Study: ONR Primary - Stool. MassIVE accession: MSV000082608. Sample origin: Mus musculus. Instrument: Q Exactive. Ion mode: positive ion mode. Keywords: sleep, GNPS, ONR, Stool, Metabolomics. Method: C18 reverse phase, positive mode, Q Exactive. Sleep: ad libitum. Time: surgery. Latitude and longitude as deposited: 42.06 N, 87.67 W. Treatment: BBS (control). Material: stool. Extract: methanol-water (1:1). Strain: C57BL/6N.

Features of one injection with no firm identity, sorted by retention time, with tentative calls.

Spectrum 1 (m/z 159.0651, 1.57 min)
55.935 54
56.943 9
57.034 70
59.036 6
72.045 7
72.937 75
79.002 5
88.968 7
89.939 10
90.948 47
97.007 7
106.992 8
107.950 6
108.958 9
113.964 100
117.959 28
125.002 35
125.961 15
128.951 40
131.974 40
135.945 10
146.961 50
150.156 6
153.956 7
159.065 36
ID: Tentative composition C7H11O4+. A better scan would help confirm this. Some main peaks are unassigned, so the spectrum may be mixed.

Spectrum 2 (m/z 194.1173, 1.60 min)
58.066 19 C3H8N+
107.049 2
135.044 73 C8H7O2+ (loss of C3H9N)
194.117 100 C11H16NO2+ (precursor)
ID: Ion C11H16NO2+, likely [M]+ of C11H16NO2; structure open.
Possible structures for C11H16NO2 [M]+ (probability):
(4-carboxyphenyl)methyl-trimethylazanium, C[N+](C)(C)Cc1ccc(C(=O)O)cc1 (0.50)
(3-carboxyphenyl)methyl-trimethylazanium, C[N+](C)(C)Cc1cccc(C(=O)O)c1 (0.06)
something else (0.44)

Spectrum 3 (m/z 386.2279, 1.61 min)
110.072 43 C5H8N3+
151.889 7
156.077 12 C6H10N3O2+
310.025 7
340.224 22 C17H30N3O4+ (loss of CH2O2)
357.015 7
364.432 7
386.229 100 C18H32N3O6+ (precursor)
ID: Tentative composition C18H32N3O6+.

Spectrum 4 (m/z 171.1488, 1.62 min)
55.055 4 C4H7+
72.045 72 C3H6NO+ (loss of C6H13N)
83.086 21 C6H11+ (loss of C3H8N2O)
89.071 97 C3H9N2O+ (loss of C6H10)
89.940 7
97.008 4
101.023 3
107.950 5
122.059 3
125.961 15
130.966 36
141.970 4
148.977 74
171.149 100 C9H19N2O+ (precursor)
ID: [M+H]+ of C9H18N2O; best candidate, uncertain: 3-Cyclohexyl-1,1-dimethylurea, CN(C)C(=O)NC1CCCCC1.
Possible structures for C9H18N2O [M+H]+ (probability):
3-Cyclohexyl-1,1-dimethylurea, CN(C)C(=O)NC1CCCCC1 (0.59)
something else (0.41)

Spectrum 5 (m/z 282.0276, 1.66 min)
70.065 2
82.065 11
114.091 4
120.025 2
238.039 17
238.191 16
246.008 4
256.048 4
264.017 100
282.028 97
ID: Mass differences fit H2O to 264.017, CO2 to 238.039. Low-mass fragments fit 82.065 C5H8N+.

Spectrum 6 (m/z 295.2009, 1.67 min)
107.049 13 C7H7O+
149.059 8 C9H9O2+
196.132 11
206.117 100 C12H16NO2+ (loss of C4H11NO)
267.027 5
278.174 29 C16H24NO3+ (loss of NH3)
295.199 46 C16H27N2O3+ (precursor)
ID: Ion formula C16H27N2O3+; adduct and structure open. A better scan would help confirm this.

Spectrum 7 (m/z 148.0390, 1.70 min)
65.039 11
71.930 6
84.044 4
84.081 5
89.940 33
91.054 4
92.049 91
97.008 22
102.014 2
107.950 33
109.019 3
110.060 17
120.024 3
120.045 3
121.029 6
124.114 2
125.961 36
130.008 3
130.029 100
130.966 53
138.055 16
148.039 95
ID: Ion formula C8H6NO2+; adduct and structure open.

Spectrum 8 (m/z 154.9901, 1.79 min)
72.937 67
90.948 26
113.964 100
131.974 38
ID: Reads as inorganic or metal-containing ion.

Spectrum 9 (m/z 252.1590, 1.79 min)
61.072 2
62.020 2
146.950 2
190.123 11 C12H16NO+ (loss of C2H6O2)
252.159 100 C14H22NO3+ (precursor)
ID: Ion C14H22NO3+, likely [M+H]+ of C14H21NO3; structure open.

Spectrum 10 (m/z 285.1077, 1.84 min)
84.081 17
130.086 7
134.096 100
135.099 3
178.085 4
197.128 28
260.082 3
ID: Candidate ion formulas, none certain: C12H17N2O6+ (79% of fragment height). The first would be C12H16N2O6 as [M+H]+. Under C12H17N2O6+: main product ions: 197.128 C10H17N2O2+, 178.085 C10H12NO2+, 134.096 C9H12N+, 130.086 C6H12NO2+, 84.081 C5H10N+.

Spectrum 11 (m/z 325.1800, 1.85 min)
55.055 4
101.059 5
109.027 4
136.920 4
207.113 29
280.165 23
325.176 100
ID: Low-mass fragments fit 101.059 C5H9O2+, 55.055 C4H7+.

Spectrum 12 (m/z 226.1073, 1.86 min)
55.055 10 C4H7+
62.000 4
67.928 3
83.049 6 C5H7O+
101.060 24 C5H9O2+
126.055 66 C6H8NO2+
138.818 4
160.157 5
164.973 4
226.107 100 C11H16NO4+ (precursor)
ID: Tentative composition C11H16NO4+.
Possible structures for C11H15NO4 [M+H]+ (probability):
5-(3-hydroxy-2-methyl-4-oxo-1-pyridinyl)pentanoic acid, Cc1c(O)c(=O)ccn1CCCCC(=O)O (0.35)
something else (0.65)

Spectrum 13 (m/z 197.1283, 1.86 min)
78.903 2
84.081 32 C5H10N+
130.086 13 C6H12NO2+ (loss of C4H5N)
134.096 100 C9H12N+ (loss of CH5NO2)
135.100 8
152.106 3
174.985 4
197.127 16 C10H17N2O2+ (precursor)
ID: [M+H]+ of C10H16N2O2, probably alpha-Amino-1H-pyrrole-1-hexanoic acid, NC(CCCCn1cccc1)C(=O)O.
Possible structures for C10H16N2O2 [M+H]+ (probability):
alpha-Amino-1H-pyrrole-1-hexanoic acid, NC(CCCCn1cccc1)C(=O)O (0.72)
something else (0.28)

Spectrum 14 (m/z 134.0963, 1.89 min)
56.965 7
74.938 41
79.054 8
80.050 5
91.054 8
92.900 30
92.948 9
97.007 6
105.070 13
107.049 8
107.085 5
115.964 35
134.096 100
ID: Ion formula C9H12N+; adduct and structure open. May be an in-source fragment.

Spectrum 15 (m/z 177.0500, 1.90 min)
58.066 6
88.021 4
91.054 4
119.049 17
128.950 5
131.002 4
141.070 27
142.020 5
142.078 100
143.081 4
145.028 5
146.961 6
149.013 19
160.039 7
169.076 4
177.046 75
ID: No annotation.

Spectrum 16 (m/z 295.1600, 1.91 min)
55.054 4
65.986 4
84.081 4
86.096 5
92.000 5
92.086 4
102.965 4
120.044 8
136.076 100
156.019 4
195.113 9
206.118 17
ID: Low-mass fragments fit 136.076 C8H10NO+, 86.096 C5H12N+. Possible markers: 136.076 (tyrosine immonium).

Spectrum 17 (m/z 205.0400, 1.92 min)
115.054 4 C9H7+ (loss of C3H3ClO)
138.010 12
138.994 4 C7H4ClO+ (loss of C5H6)
140.007 2
141.070 23 C11H9+ (loss of CHClO)
142.078 64 C11H10+•
144.138 27
145.142 3
149.015 2
152.062 23 C12H8+•
159.080 3
169.064 21 C12H9O+ (loss of HCl)
170.072 79 C12H10O+•
171.076 8
177.046 73 C11H10Cl+ (loss of CO)
178.050 7
187.031 26 C12H8Cl+ (loss of H2O)
188.034 2
205.041 100 C12H10ClO+ (precursor)
ID: Ion C12H10ClO+, likely [M+H]+ of C12H9ClO; structure open.
Possible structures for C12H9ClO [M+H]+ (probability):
Oc1ccc(-c2ccc(Cl)cc2)cc1 (0.06)
2-chloro-4-phenylphenol, Oc1ccc(-c2ccccc2)cc1Cl (0.04)
something else (0.90)

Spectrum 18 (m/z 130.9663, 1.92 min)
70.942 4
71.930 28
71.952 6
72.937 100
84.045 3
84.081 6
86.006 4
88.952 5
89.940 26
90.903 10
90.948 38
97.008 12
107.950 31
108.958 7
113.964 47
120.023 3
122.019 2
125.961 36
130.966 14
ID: Reads as inorganic or metal-containing ion.

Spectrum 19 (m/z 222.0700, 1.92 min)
138.010 2
141.070 6 C11H9+ (loss of CH4ClNO)
142.078 24 C11H10+•
149.060 7
152.062 2
163.075 2
169.065 3
170.072 17
177.046 64 C11H10Cl+ (loss of CH3NO)
187.030 2
204.057 12 C12H11ClN+ (loss of H2O)
205.041 100 C12H10ClO+ (loss of NH3)
205.122 3
206.045 6
222.068 13 C12H13ClNO+ (precursor)
ID: Ion C12H13ClNO+, likely [M+H]+ of C12H12ClNO; structure open.
Possible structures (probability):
Dehydronorketamine, NC1(c2ccccc2Cl)CCC=CC1=O as [M+H]+ (0.30)
2-amino-2-(2-chlorophenyl)cyclohex-3-en-1-one, NC1(c2ccccc2Cl)C=CCCC1=O as [M+H]+ (0.05)
Hydroxynorketamine, NC1(c2ccccc2Cl)CCCC(O)C1=O as [M+H-H2O]+ (0.04)
something else (0.61)
